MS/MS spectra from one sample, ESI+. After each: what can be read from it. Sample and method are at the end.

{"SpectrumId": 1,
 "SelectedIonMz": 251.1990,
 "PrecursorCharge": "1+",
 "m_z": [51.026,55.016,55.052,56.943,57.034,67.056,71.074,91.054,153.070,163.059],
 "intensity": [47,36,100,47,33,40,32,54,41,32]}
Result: Low-mass fragments fit 91.054 C7H7+, 57.034 C3H5O+, 55.016 C3H3O+. Possible markers: 91.054 (benzyl or tropylium). Elutes at 109 s.

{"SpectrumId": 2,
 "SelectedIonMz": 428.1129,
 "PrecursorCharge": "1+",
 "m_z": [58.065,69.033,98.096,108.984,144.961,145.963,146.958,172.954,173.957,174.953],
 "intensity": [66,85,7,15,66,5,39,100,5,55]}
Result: Low-mass fragments fit 98.096 C6H12N+, 58.065 C3H8N+. Elutes at 131 s.

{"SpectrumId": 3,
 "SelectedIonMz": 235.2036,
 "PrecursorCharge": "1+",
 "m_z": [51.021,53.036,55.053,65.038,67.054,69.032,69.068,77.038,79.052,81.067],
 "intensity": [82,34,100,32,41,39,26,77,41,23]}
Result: Low-mass fragments fit 69.068 C5H9+, 55.053 C4H7+. Elutes at 105 s.

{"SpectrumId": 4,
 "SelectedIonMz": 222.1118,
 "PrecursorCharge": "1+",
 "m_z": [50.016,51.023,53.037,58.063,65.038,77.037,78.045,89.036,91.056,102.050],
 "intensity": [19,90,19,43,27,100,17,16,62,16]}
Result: C12H16NO3+; most likely C12H15NO3 as [M+H]+. No structure assigned. Elutes at 37 s.

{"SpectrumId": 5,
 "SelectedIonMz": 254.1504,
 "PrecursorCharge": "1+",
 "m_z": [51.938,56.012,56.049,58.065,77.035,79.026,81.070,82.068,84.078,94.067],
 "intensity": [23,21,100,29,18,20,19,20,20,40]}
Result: Low-mass fragments fit 58.065 C3H8N+, 56.049 C3H6N+, 56.012 C2H2NO+. Elutes at 56 s.

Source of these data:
Organism or sample type: Antarctic bacteria
Mass spectrometer: Agilent QTOF
Preparation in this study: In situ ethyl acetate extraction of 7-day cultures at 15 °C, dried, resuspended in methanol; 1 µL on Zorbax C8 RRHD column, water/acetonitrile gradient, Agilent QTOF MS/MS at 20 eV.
Medium: ES
Study: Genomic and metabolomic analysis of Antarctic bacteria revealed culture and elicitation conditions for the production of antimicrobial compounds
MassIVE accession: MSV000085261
